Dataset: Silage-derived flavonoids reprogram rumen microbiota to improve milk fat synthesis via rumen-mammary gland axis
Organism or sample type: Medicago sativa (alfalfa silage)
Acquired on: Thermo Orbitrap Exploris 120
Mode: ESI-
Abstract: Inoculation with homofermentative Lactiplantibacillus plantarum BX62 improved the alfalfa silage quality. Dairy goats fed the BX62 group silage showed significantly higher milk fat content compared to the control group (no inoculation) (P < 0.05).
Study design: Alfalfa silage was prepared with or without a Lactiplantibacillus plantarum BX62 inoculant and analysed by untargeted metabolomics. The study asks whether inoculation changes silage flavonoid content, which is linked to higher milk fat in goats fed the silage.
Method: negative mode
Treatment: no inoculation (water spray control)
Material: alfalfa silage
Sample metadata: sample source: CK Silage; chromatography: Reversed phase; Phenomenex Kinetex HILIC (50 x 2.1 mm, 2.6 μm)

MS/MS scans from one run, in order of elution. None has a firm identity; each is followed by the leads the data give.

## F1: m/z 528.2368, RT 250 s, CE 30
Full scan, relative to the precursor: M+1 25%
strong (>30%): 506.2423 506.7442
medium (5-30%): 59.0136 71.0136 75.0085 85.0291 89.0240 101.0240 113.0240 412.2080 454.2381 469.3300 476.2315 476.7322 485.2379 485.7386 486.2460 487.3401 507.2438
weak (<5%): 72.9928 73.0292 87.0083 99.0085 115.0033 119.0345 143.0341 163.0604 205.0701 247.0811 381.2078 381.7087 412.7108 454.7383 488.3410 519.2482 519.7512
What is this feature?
Likely multiply charged ion. Another ion of the same compound would help confirm this.

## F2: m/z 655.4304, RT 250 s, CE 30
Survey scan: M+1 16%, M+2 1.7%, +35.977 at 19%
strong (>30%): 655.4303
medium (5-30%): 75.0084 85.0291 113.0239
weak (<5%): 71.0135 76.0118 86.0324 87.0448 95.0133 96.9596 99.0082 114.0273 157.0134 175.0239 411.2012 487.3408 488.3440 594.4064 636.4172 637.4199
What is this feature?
Best ion formula, uncertain: C36H61O10-. The selected precursor is its M+2 isotope peak.

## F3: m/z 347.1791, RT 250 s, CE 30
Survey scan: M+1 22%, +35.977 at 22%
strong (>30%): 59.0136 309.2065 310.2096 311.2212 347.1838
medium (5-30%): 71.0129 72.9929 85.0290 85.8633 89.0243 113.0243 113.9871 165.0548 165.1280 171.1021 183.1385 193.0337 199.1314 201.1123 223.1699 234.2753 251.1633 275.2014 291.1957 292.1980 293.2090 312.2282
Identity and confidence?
C18H30ClO4-; most likely C18H30O4 as [M+Cl]-. No structure assigned. The selected precursor is its M+2 isotope peak.
